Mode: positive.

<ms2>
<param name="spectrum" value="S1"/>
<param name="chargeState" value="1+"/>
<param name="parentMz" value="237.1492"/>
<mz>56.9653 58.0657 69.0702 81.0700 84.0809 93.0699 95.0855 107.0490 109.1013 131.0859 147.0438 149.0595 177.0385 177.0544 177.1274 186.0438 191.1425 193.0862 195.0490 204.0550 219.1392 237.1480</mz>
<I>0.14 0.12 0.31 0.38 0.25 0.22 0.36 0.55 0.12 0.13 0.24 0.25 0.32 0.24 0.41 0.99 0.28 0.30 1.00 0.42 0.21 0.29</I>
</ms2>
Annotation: Precursor loses H2O to 219.1392, C2H4O2 to 177.1274. Low-mass fragments fit 131.0859 C10H11+, 109.1013 C8H13+, 95.0855 C7H11+, 93.0699 C7H9+, 84.0809 C5H10N+, 81.0700 C6H9+, 69.0702 C5H9+, 58.0657 C3H8N+. Possible markers: 84.0809 (lysine or pipecolate immonium). No confident formula. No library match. Eluted at 179 s.

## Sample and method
Organism: Mus musculus
MS platform: Q Exactive
Material: feces
Strain: C57BL/6N
Method: C18 UHPLC, Q Exactive, positive mode
Study: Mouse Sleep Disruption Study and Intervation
